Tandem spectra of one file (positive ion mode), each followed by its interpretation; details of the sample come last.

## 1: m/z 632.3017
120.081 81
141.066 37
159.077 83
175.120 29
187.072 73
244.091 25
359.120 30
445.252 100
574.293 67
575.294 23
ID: Low-mass fragments fit 159.077 C6H11N2O3+, 141.066 C6H9N2O2+, 120.081 C8H10N+. Commonly read as 120.081 (phenylalanine immonium), though other structures fit. Elutes at 3.7 min.

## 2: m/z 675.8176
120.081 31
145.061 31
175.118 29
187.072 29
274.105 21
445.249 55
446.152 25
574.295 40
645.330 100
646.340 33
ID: Low-mass fragments fit 145.061 C5H9N2O3+, 120.081 C8H10N+. Commonly read as 120.081 (phenylalanine immonium), though other structures fit. Elutes at 3.7 min.

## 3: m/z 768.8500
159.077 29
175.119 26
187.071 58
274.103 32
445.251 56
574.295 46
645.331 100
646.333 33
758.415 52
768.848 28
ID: Unassigned. Elutes at 3.7 min.

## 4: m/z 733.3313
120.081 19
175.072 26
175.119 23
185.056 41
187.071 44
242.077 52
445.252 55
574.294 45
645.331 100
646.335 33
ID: Low-mass fragments fit 120.081 C8H10N+. Commonly read as 120.081 (phenylalanine immonium), though other structures fit. Elutes at 3.7 min.

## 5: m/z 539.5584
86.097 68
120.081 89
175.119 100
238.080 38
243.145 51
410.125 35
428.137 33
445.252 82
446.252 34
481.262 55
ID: Low-mass fragments fit 120.081 C8H10N+, 86.097 C5H12N+. Commonly read as 120.081 (phenylalanine immonium), 86.097 (leucine or isoleucine immonium), though other structures fit. Elutes at 3.8 min.

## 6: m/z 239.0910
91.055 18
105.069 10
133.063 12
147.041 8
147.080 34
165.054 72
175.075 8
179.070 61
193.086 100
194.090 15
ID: Likely formula C12H14O5 ([M+H]+, ion C12H15O5+). Estimated probability 0.77. Elutes at 3.9 min.
Possible structures for C12H14O5 [M+H]+ (probability): 3-carboxy-4-methyl-5-propylene-2-furanpropanoic acid, CC=Cc1oc(CCC(=O)O)c(C(=O)O)c1C (0.35); 3,4-dimethyl-5-carboxyethyl-2-furanacrylic acid, Cc1c(C=CC(=O)O)oc(CCC(=O)O)c1C (0.05); not listed (0.60)
Fragment ions: m/z 91.055 C7H7+; m/z 105.069 C8H9+; m/z 147.080 C10H11O+ (loss of C2H4O4); m/z 165.054 C9H9O3+ (loss of C3H6O2); m/z 175.075 C11H11O2+ (loss of CH2O2 + H2O); m/z 179.070 C10H11O3+ (loss of C2H4O2); m/z 193.086 C11H13O3+ (loss of CH2O2)

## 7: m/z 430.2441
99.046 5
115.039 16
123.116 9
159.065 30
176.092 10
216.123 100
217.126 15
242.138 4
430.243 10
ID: [M+H]+ of C21H35NO8, probably COC(=O)CCC(=O)OCCN1C(C)(C)CC(OC(=O)CCC(=O)OC)CC1(C)C. Class: Carboxylic acids and derivatives. Estimated probability 0.78. Elutes at 4.0 min.
Possible structures for C21H35NO8 [M+H]+ (probability): COC(=O)CCC(=O)OCCN1C(C)(C)CC(OC(=O)CCC(=O)OC)CC1(C)C (0.78); not listed (0.22)
Fragment ions: m/z 115.039 C5H7O3+ (*C(=O)CCC(=O)OC); m/z 159.065 C7H11O4+ (*CCOC(=O)CCC(=O)OC); m/z 176.092 C7H14NO4+; m/z 216.123 C10H18NO4+; m/z 242.138 C12H20NO4+; m/z 430.243 precursor

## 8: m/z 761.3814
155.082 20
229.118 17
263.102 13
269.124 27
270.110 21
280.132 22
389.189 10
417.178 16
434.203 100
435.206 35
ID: Ion formula probably C35H53N8O11+. Class: Carboxylic acids and derivatives. Estimated probability 0.77. Elutes at 4.1 min.
Possible structures for C35H52N8O11 [M+H]+ (probability): CCC(C)C(NC(=O)C(N)CC(=O)O)C(=O)NC(C(=O)N1CCCC1C(=O)NCC(=O)NC(CC(N)=O)C(=O)NC(Cc1ccccc1)C(=O)O)C(C)C (in silico) (0.10); not listed (0.90)
Fragment ions: m/z 155.082 C7H11N2O2+; m/z 229.118 C10H17N2O4+; m/z 263.102 C13H15N2O4+; m/z 270.110 C12H12N7O+; m/z 280.132 C16H16N4O+•

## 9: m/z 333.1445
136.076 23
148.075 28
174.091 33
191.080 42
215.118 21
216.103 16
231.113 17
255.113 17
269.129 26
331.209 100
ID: Probably not a sample metabolite as such: calcium adduct ion, CaC11H25N4O5+. Estimated probability 0.53. Elutes at 4.3 min.

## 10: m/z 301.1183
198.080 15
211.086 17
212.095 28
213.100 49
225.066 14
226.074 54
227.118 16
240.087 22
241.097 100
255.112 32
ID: Likely formula C16H16N2O4 ([M+H]+, ion C16H17N2O4+). Estimated probability 0.77. Elutes at 4.4 min.
Fragment ions: m/z 211.086 C13H11N2O+ (loss of C3H6O3); m/z 212.095 C13H12N2O+•; m/z 225.066 C13H9N2O2+ (loss of C3H8O2); m/z 226.074 C13H10N2O2+•; m/z 227.118 C14H15N2O+ (loss of C2H2O3); m/z 241.097 C14H13N2O2+ (loss of C2H4O2); m/z 255.112 C15H15N2O2+ (loss of CH2O2)

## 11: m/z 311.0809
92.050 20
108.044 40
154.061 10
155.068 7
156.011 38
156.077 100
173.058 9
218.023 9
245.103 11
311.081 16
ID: [M+H]+ of C12H14N4O4S, probably Sulfadimethoxine, COc1cc(NS(=O)(=O)c2ccc(N)cc2)nc(OC)n1. Class: Benzene and substituted derivatives. Estimated probability 0.79. Elutes at 4.4 min.
Possible structures for C12H14N4O4S [M+H]+ (probability): Sulfadimethoxine, COc1cc(NS(=O)(=O)c2ccc(N)cc2)nc(OC)n1 (0.79); sulphamoprine, COc1cc(OC)nc(NS(=O)(=O)c2ccc(N)cc2)n1 (0.09); Sulfadoxine, COc1ncnc(NS(=O)(=O)c2ccc(N)cc2)c1OC (0.05); not listed (0.07)
Fragment ions: m/z 92.050 C6H6N+ (*c1ccc(N)cc1); m/z 108.044 C6H6NO+; m/z 154.061 C6H8N3O2+ (*Nc1cc(OC)nc(OC)n1); m/z 156.011 C6H6NO2S+ (*S(=O)(=O)c1ccc(N)cc1); m/z 156.077 C6H10N3O2+ (*Nc1cc(OC)nc(OC)n1); m/z 218.023 C6H8N3O4S+ (*S(=O)(=O)Nc1cc(OC)nc(OC)n1); m/z 245.103 C12H13N4O2+ (loss of H2O2S); m/z 311.081 precursor

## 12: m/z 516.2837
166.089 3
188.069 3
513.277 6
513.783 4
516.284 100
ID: Ion formula probably C22H46NO10S+. A better scan would help confirm this. Elutes at 4.5 min.

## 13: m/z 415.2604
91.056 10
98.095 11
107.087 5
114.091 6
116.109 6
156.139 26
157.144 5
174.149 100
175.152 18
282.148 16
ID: Low-mass fragments fit 174.149 C9H20NO2+, 114.091 C6H12NO+. Elutes at 5.2 min.

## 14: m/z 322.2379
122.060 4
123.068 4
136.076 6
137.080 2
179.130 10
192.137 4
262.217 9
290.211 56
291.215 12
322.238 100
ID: [M+H]+ of C19H31NO3; a weak lead is methyl 12-(5-hydroxy-6-methyl-2-pyridinyl)dodecanoate, COC(=O)CCCCCCCCCCCc1ccc(O)c(C)n1 or something close to it. Estimated probability 0.50. Elutes at 5.3 min.
Possible structures for C19H31NO3 [M+H]+ (probability): methyl 12-(5-hydroxy-6-methyl-2-pyridinyl)dodecanoate, COC(=O)CCCCCCCCCCCc1ccc(O)c(C)n1 (0.27); not listed (0.73)
Fragment ions: m/z 122.060 C7H8NO+; m/z 136.076 C8H10NO+; m/z 179.130 C11H17NO+•; m/z 262.217 C17H28NO+ (loss of C2H4O2); m/z 290.211 C18H28NO2+ (loss of CH4O); m/z 322.238 precursor

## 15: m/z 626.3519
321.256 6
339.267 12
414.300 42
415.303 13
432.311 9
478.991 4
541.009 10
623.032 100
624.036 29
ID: Likely formula C32H51NO11 ([M+H]+, ion C32H52NO11+). Some main peaks are unassigned, so the spectrum may be mixed. Elutes at 5.4 min.

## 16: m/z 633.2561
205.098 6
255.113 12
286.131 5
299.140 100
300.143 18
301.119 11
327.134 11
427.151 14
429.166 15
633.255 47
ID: Ion formula probably C33H37N4O9+. Estimated probability 0.66. Elutes at 5.8 min.
Fragment ions: m/z 205.098 C11H13N2O2+; m/z 255.113 C15H15N2O2+; m/z 299.140 C17H19N2O3+; m/z 301.119 C16H17N2O4+; m/z 327.134 C18H19N2O4+; m/z 427.151 C22H23N2O7+; m/z 429.166 C22H25N2O7+; m/z 633.255 precursor

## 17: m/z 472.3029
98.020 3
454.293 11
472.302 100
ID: Likely Glycoursodeoxycholic acid, CC(CCC(=O)NCC(=O)O)C1CCC2C3C(O)CC4CC(O)CCC4(C)C3CCC12C or a close isomer (C26H43NO5, [M+Na]+). Class: Steroids and steroid derivatives. Estimated probability 0.81. Elutes at 5.8 min.
Possible structures for C26H43NO5 [M+Na]+ (probability): Glycoursodeoxycholic acid, CC(CCC(=O)NCC(=O)O)C1CCC2C3C(O)CC4CC(O)CCC4(C)C3CCC12C (0.28); glycodeoxycholic acid, CC(CCC(=O)NCC(=O)O)C1CCC2C3CCC4CC(O)CCC4(C)C3CC(O)C12C (0.11); Glycohyodeoxycholic acid, CC(CCC(=O)NCC(=O)O)C1CCC2C3CC(O)C4CC(O)CCC4(C)C3CCC12C (0.05); not listed (0.56)
Fragment ions: m/z 454.293 C26H41NNaO4+ (loss of H2O); m/z 472.302 precursor

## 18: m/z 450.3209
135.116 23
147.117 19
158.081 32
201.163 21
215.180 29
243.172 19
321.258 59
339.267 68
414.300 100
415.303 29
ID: [M+H]+ of C26H43NO5, probably Glycoursodeoxycholic acid, CC(CCC(=O)NCC(=O)O)C1CCC2C3C(O)CC4CC(O)CCC4(C)C3CCC12C. Class: Steroids and steroid derivatives. Estimated probability 0.80. Elutes at 5.9 min.
Possible structures for C26H43NO5 [M+H]+ (probability): Glycoursodeoxycholic acid, CC(CCC(=O)NCC(=O)O)C1CCC2C3C(O)CC4CC(O)CCC4(C)C3CCC12C (0.80); glycodeoxycholic acid, CC(CCC(=O)NCC(=O)O)C1CCC2C3CCC4CC(O)CCC4(C)C3CC(O)C12C (0.03); not listed (0.17)
Fragment ions: m/z 135.116 C10H15+; m/z 147.117 C11H15+; m/z 158.081 C7H12NO3+ (*C(C)CCC(=O)NCC(=O)O); m/z 215.180 C16H23+; m/z 321.258 C24H33+; m/z 339.267 C24H35O+; m/z 414.300 C26H40NO3+ (loss of 2 H2O)

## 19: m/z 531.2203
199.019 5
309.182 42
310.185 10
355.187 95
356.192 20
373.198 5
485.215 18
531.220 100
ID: Likely formula C26H36O10 ([M+Na]+, ion C26H36NaO10+). Estimated probability 0.90. Elutes at 6.0 min.
Fragment ions: m/z 309.182 C19H26NaO2+; m/z 355.187 C20H28NaO4+; m/z 373.198 C20H30NaO5+; m/z 485.215 C25H34NaO8+ (loss of CH2O2); m/z 531.220 precursor

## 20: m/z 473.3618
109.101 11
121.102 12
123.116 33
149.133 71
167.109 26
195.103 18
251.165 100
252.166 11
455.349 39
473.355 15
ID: Low-mass fragments fit 149.133 C11H17+, 109.101 C8H13+. Elutes at 6.5 min.

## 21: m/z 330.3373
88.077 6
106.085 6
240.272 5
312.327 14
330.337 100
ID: Ion formula C20H44NO2+; adduct and structure open. A better scan would help confirm this. Estimated probability 0.94. Elutes at 7.1 min.
Fragment ions: m/z 88.077 C4H10NO+; m/z 312.327 C20H42NO+ (loss of H2O); m/z 330.337 precursor

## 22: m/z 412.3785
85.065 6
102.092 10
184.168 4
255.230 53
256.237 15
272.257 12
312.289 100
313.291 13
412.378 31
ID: Likely formula C25H49NO3 ([M+H]+, ion C25H50NO3+). Class: Fatty Acyls. Estimated probability 0.88. Elutes at 7.1 min.
Possible structures for C25H49NO3 [M+H]+ (probability): CCCCCCCCCCCCCC(=O)OCCN1C(C)(C)CC(O)CC1(C)C (in silico) (0.18); not listed (0.82)
Fragment ions: m/z 85.065 C5H9O+; m/z 102.092 C5H12NO+; m/z 272.257 C16H34NO2+; m/z 312.289 C19H38NO2+; m/z 412.378 precursor

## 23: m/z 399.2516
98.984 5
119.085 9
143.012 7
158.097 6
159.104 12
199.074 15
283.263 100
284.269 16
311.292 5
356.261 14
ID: Ion formula probably C18H40O7P+. Some main peaks are unassigned, so the spectrum may be mixed. Elutes at 7.3 min.

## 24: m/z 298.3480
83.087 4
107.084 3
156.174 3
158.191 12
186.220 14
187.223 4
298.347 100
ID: Ion formula C20H44N+; adduct and structure open. A better scan would help confirm this. Elutes at 7.4 min.

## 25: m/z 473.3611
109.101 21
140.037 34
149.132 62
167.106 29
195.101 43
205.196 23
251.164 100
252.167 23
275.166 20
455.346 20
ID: Likely formula C30H48O4 ([M+H]+, ion C30H49O4+). Estimated probability 0.82. Elutes at 7.8 min.
Fragment ions: m/z 109.101 C8H13+; m/z 149.132 C11H17+; m/z 167.106 C10H15O2+; m/z 195.101 C11H15O3+; m/z 205.196 C15H25+; m/z 251.164 C15H23O3+

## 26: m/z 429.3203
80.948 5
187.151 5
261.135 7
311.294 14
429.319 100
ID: Ion formula probably C24H45O6+. A better scan would help confirm this. Elutes at 7.8 min.

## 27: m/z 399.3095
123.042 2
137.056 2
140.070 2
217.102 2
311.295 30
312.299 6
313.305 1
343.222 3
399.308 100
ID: Candidate ion formulas, none certain: C23H43O5+, score 0.18. Elutes at 8.2 min.

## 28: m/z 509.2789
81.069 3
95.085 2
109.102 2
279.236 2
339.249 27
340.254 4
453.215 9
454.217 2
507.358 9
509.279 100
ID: Ion formula probably C29H43NaO4P+. This ion alone may not settle the call. Elutes at 8.2 min.

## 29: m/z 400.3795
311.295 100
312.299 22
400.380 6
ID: Ion formula probably C24H50NO3+. Estimated probability 0.86. Elutes at 8.3 min.
Possible structures for C24H50NO3 [M]+ (probability): 2-hydroxyethyl-dimethyl-(2-octadecanoyloxyethyl)azanium, CCCCCCCCCCCCCCCCCC(=O)OCC[N+](C)(C)CCO (0.45); not listed (0.55)
Fragment ions: m/z 311.295 C20H39O2+ (loss of C4H11NO); m/z 400.380 precursor

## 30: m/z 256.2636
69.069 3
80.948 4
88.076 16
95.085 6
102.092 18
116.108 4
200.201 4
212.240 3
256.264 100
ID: [M+H]+ of C16H33NO; a weak lead is Palmitamide, CCCCCCCCCCCCCCCC(N)=O or something close to it. Class: Fatty Acyls. Estimated probability 0.60. Elutes at 8.3 min.
Possible structures for C16H33NO [M+H]+ (probability): Palmitamide, CCCCCCCCCCCCCCCC(N)=O (0.43); not listed (0.57)
Fragment ions: m/z 69.069 C5H9+; m/z 88.076 C4H10NO+; m/z 95.085 C7H11+; m/z 102.092 C5H12NO+; m/z 116.108 C6H14NO+; m/z 200.201 C12H26NO+ (loss of C4H8); m/z 256.264 precursor

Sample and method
Sample origin: Homo sapiens
Acquired on: maXis
Preparation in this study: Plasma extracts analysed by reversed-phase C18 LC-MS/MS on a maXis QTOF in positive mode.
Material: blood plasma
Method: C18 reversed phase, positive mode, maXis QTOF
Data set: ONR - Human-Plasma - QTOF
Tags: human, plasma
